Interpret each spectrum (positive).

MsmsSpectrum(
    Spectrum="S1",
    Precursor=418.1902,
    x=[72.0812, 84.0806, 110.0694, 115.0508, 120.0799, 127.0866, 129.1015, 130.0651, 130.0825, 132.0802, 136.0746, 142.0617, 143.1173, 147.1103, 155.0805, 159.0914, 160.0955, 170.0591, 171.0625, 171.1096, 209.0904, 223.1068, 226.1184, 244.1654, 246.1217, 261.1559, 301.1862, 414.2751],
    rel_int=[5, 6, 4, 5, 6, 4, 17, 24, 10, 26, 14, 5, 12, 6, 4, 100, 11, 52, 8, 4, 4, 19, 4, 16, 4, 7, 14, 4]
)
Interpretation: Low-mass fragments fit 159.0914 C10H11N2+, 132.0802 C9H10N+, 130.0651 C9H8N+, 120.0799 C8H10N+, 84.0806 C5H10N+. No confident formula. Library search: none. RT 168 s.

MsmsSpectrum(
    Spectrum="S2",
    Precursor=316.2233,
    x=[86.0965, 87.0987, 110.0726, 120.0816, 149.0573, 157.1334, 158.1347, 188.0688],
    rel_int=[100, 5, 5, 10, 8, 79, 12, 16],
    ann=["C5H12N+", "", "", "", "", "C8H17N2O+", "", ""]
)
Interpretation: Likely formula C15H29N3O4 ([M+H]+, ion C15H30N3O4+). This scan alone may not settle the call. Confidence 0.90. RT 179 s.
Candidates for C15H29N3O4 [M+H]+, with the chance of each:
Leu-Ala-Leu, CC(C)CC(N)C(=O)NC(C)C(=O)NC(CC(C)C)C(=O)O 0.11
other 0.89

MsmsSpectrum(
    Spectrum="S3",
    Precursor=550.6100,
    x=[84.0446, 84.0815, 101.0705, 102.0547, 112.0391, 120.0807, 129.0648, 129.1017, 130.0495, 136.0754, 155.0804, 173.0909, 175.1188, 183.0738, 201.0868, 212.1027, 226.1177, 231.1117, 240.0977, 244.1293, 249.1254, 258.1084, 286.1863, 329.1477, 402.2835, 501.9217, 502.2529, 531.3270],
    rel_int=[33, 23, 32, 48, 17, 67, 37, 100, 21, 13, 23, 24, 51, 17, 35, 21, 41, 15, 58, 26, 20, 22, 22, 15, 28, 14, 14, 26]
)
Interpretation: Low-mass fragments fit 130.0495 C5H8NO3+, 129.0648 C5H9N2O2+, 120.0807 C8H10N+, 112.0391 C5H6NO2+, 102.0547 C4H8NO2+, 101.0705 C4H9N2O+, 84.0815 C5H10N+, 84.0446 C4H6NO+. No confident formula. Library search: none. RT 182 s.

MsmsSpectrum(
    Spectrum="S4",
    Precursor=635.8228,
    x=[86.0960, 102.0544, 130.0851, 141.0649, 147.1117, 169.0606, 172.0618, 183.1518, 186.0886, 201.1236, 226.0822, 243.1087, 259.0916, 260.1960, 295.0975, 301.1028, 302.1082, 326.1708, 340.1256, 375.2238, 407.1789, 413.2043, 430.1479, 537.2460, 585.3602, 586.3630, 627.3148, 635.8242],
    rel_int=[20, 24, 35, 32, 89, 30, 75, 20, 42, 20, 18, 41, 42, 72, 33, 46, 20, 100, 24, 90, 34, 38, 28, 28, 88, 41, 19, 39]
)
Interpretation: Low-mass fragments fit 169.0606 C7H9N2O3+, 141.0649 C6H9N2O2+, 102.0544 C4H8NO2+, 86.0960 C5H12N+. No confident formula. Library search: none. RT 169 s.

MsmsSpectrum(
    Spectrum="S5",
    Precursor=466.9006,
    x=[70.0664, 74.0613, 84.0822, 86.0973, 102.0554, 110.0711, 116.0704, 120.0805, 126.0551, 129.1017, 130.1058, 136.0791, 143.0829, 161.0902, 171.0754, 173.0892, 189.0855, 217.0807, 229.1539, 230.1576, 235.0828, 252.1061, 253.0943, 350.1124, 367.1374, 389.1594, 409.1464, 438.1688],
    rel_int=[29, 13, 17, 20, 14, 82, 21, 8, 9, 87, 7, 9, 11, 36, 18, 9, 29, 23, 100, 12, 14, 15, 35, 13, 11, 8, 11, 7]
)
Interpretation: Low-mass fragments fit 171.0754 C7H11N2O3+, 126.0551 C6H8NO2+, 120.0805 C8H10N+, 116.0704 C5H10NO2+, 110.0711 C5H8N3+, 102.0554 C4H8NO2+. No confident formula. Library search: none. RT 164 s.

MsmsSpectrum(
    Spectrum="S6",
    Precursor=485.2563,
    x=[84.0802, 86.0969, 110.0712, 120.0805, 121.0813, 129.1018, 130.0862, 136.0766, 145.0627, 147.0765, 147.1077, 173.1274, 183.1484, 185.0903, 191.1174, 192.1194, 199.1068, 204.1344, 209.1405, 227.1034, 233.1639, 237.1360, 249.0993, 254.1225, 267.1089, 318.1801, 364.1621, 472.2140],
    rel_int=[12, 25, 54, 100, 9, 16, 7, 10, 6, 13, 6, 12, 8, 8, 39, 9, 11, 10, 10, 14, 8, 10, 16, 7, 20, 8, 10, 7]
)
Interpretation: Low-mass fragments fit 147.0765 C5H11N2O3+, 130.0862 C6H12NO2+, 120.0805 C8H10N+, 86.0969 C5H12N+, 84.0802 C5H10N+. No confident formula. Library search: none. RT 172 s.

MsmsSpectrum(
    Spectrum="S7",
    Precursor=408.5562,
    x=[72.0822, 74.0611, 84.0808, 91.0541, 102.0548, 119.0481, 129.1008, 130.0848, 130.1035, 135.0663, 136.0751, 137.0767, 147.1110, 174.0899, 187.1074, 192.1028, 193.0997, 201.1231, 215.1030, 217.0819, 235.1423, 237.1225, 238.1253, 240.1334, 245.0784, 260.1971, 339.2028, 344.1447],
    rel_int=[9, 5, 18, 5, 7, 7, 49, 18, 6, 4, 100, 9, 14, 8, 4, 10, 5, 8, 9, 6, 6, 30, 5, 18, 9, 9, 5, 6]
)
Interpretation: Low-mass fragments fit 102.0548 C4H8NO2+, 91.0541 C7H7+, 84.0808 C5H10N+. No confident formula. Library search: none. RT 169 s.

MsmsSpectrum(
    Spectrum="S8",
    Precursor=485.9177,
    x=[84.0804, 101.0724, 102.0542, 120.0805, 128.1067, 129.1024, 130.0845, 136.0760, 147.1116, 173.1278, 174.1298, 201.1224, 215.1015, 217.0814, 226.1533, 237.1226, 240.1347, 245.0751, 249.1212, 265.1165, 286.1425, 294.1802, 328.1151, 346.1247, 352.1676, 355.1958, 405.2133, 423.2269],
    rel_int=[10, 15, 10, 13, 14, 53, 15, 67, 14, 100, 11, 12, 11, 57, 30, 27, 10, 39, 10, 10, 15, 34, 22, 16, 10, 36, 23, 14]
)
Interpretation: Low-mass fragments fit 136.0760 C8H10NO+, 129.1024 C6H13N2O+, 120.0805 C8H10N+, 102.0542 C4H8NO2+, 84.0804 C5H10N+. No confident formula. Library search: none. RT 183 s.

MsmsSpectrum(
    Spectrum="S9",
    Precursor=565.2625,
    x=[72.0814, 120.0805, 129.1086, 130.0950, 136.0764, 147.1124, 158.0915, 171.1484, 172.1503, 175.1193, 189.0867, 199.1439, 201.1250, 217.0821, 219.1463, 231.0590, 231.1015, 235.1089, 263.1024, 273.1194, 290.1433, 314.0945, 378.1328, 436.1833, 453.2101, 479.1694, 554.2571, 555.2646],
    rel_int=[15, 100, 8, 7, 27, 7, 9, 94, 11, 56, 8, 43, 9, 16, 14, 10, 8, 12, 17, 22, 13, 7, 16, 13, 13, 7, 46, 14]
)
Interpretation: Low-mass fragments fit 158.0915 C6H12N3O2+, 147.1124 C6H15N2O2+, 120.0805 C8H10N+, 72.0814 C4H10N+. No confident formula. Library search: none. RT 180 s.

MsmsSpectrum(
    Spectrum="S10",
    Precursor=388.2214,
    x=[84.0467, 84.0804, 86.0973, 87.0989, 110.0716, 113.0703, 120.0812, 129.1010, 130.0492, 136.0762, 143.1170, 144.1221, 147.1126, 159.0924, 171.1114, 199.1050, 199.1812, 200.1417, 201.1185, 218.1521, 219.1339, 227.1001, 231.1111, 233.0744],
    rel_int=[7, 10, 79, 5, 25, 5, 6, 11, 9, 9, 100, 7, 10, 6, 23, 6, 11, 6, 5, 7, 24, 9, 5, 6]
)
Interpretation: Low-mass fragments fit 147.1126 C6H15N2O2+, 136.0762 C8H10NO+, 130.0492 C5H8NO3+, 120.0812 C8H10N+, 113.0703 C5H9N2O+, 84.0804 C5H10N+. No confident formula. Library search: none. RT 170 s.

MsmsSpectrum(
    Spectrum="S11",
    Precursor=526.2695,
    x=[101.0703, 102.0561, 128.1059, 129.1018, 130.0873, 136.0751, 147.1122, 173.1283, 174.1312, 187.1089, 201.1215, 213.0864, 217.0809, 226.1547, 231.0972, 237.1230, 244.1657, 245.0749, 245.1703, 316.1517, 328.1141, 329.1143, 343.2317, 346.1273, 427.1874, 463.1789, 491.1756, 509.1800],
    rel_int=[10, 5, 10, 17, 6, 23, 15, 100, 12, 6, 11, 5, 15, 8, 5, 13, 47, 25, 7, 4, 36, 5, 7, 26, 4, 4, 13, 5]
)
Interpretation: Low-mass fragments fit 147.1122 C6H15N2O2+, 101.0703 C4H9N2O+. No confident formula. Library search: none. RT 165 s.

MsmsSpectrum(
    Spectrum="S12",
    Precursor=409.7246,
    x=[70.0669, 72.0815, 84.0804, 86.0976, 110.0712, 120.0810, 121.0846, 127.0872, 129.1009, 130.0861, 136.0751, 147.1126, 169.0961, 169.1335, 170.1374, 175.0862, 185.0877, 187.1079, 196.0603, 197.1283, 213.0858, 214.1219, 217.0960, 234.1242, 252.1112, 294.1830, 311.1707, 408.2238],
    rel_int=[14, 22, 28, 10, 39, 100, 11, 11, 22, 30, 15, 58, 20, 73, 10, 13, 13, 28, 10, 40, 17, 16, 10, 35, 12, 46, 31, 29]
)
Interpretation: Low-mass fragments fit 169.1335 C9H17N2O+, 147.1126 C6H15N2O2+, 130.0861 C6H12NO2+, 127.0872 C6H11N2O+, 120.0810 C8H10N+, 84.0804 C5H10N+, 72.0815 C4H10N+. No confident formula. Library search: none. RT 174 s.

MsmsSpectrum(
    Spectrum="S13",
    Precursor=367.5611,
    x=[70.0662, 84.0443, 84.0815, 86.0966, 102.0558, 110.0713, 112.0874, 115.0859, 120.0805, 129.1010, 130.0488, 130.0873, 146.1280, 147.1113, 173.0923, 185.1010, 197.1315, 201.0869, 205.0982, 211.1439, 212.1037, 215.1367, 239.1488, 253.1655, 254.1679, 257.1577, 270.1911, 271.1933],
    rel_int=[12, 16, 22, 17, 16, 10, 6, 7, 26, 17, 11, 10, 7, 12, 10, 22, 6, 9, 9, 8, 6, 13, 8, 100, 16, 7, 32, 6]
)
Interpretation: Low-mass fragments fit 146.1280 C6H16N3O+, 120.0805 C8H10N+, 115.0859 C5H11N2O+, 86.0966 C5H12N+, 84.0815 C5H10N+, 84.0443 C4H6NO+. No confident formula. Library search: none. RT 184 s.

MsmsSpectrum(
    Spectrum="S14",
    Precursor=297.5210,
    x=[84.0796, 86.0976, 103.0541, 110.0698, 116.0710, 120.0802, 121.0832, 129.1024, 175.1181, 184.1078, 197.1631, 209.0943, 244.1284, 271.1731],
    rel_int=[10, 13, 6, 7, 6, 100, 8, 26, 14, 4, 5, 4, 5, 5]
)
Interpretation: No confident formula. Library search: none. RT 181 s.

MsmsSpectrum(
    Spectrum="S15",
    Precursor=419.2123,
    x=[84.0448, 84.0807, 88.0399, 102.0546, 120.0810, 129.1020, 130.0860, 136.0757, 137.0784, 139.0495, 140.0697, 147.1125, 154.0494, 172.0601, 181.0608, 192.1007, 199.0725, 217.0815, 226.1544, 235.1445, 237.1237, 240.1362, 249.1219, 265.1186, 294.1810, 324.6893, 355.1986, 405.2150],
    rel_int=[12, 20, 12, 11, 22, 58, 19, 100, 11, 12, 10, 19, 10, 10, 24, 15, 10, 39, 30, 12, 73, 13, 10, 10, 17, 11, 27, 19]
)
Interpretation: Low-mass fragments fit 147.1125 C6H15N2O2+, 139.0495 C6H7N2O2+, 136.0757 C8H10NO+, 130.0860 C6H12NO2+, 129.1020 C6H13N2O+, 120.0810 C8H10N+, 102.0546 C4H8NO2+, 88.0399 C3H6NO2+, 84.0807 C5H10N+, 84.0448 C4H6NO+. No confident formula. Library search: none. RT 176 s.

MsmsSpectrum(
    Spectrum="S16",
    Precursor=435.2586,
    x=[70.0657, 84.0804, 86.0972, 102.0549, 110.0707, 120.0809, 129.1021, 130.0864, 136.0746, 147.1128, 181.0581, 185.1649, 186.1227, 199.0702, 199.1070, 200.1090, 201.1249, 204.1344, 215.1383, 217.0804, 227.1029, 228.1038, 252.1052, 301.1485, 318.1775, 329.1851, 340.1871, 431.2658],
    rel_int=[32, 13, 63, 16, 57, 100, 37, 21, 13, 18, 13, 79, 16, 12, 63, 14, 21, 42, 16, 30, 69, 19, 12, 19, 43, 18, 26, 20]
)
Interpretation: Low-mass fragments fit 147.1128 C6H15N2O2+, 130.0864 C6H12NO2+, 129.1021 C6H13N2O+, 120.0809 C8H10N+, 110.0707 C5H8N3+, 102.0549 C4H8NO2+, 86.0972 C5H12N+, 84.0804 C5H10N+, 70.0657 C4H8N+. No confident formula. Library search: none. RT 175 s.

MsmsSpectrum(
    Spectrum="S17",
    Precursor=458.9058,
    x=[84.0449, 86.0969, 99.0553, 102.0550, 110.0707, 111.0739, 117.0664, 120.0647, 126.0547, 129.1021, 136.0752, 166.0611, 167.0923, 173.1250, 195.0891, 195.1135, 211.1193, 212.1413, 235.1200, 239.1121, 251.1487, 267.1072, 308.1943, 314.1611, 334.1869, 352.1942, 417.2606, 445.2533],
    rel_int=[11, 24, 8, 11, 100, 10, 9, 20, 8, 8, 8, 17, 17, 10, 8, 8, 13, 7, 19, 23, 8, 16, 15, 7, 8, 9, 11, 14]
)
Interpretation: Low-mass fragments fit 129.1021 C6H13N2O+, 120.0647 C4H10NO3+, 110.0707 C5H8N3+, 102.0550 C4H8NO2+, 99.0553 C4H7N2O+, 86.0969 C5H12N+, 84.0449 C4H6NO+. No confident formula. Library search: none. RT 170 s.

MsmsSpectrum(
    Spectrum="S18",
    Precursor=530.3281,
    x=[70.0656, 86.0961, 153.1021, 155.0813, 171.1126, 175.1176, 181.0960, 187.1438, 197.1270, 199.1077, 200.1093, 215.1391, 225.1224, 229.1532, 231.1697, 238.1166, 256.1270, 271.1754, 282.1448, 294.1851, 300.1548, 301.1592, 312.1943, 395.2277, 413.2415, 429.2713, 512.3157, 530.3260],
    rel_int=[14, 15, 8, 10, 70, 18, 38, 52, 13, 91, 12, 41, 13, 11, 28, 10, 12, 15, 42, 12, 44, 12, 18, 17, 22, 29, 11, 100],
    ann=["C4H8N+", "C5H12N+", "C8H13N2O+", "C7H11N2O2+", "C8H15N2O2+", "", "", "C9H19N2O2+", "C8H15N5O+•", "C9H15N2O3+", "", "C10H19N2O3+", "C11H17N2O3+", "", "C11H23N2O3+", "", "", "C12H23N4O3+", "", "", "C13H22N3O5+", "", "", "C19H31N4O5+", "", "C20H37N4O6+", "C23H42N7O6+", "precursor"]
)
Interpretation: Best ion formula, uncertain: C23H44N7O7+. This scan alone may not settle the call. Confidence 0.67. RT 184 s.

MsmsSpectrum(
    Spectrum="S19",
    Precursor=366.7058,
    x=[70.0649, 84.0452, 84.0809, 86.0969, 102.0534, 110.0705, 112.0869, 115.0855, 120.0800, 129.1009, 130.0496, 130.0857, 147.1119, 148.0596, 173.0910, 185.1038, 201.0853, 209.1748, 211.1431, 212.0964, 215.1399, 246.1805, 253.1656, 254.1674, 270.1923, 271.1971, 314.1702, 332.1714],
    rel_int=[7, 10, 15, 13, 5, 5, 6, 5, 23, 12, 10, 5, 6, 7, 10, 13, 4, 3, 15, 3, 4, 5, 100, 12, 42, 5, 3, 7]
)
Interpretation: Low-mass fragments fit 147.1119 C6H15N2O2+, 130.0496 C5H8NO3+, 120.0800 C8H10N+, 110.0705 C5H8N3+, 86.0969 C5H12N+, 84.0809 C5H10N+, 70.0649 C4H8N+. No confident formula. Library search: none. RT 184 s.

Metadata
Source: Mus musculus
Instrument: impact
Method: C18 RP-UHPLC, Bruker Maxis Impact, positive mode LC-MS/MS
Tags: GNPS, Metabolomics, mus musculus
